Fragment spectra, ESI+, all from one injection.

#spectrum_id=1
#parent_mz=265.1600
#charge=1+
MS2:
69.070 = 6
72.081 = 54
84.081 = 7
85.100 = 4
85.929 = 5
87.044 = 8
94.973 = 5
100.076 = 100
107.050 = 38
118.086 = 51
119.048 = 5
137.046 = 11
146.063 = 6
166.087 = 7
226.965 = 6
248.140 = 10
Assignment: Small ions: 118.086 C5H12NO2+, 107.050 C7H7O+, 100.076 C5H10NO+, 87.044 C4H7O2+, 84.081 C5H10N+, 72.081 C4H10N+, 69.070 C5H9+. No formula scored well. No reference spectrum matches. Elutes at 170 s.

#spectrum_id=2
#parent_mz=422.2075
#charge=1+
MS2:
118.065 = 3
120.081 = 10 C8H10N+
153.102 = 5 C8H13N2O+
214.123 = 4 C14H16NO+
229.134 = 12 C14H17N2O+
231.150 = 100 C14H19N2O+
232.152 = 4
333.197 = 4
Assignment: Best ion formula, uncertain: C24H28N3O4+. Confidence 0.66. Elutes at 315 s.

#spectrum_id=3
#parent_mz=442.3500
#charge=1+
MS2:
53.945 = 6
55.055 = 5 C4H7+
58.917 = 5
59.936 = 5
60.081 = 14 C3H10N+
69.070 = 7 C5H9+
83.085 = 7 C6H11+
85.029 = 100 C4H5O2+
95.086 = 7 C7H11+
148.120 = 6
170.863 = 6
189.970 = 6
414.345 = 6
442.354 = 71 precursor
Assignment: Probably CAR 18:1;O, C25H47NO5, as [M+H]+. Confidence 0.90. Elutes at 319 s.

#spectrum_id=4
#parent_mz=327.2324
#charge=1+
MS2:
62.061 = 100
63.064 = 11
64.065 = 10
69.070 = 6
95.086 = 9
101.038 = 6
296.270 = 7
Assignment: Small ions: 101.038 C8H5+, 95.086 C7H11+, 69.070 C5H9+, 62.061 C2H8NO+. No formula scored well. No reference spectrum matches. Elutes at 417 s.

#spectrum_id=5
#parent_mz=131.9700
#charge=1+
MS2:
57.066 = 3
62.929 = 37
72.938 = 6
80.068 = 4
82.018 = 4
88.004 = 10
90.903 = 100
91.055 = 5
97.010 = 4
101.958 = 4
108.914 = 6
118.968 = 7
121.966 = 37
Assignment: Likely inorganic or metal-containing ion. Confidence 0.80. Elutes at 493 s.

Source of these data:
Species: Mus musculus
Instrument: Q Exactive
Social defeat: SHC
Latitude and longitude as deposited: 40.10 N, 107.25 W
Strain: C57BL/6N
Setting: normal light:dark cycle
Time: day 62
Material: feces
Method: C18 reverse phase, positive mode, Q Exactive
Treatment: vehicle (borate-buffered saline)
Project: ONR Primary - Stool
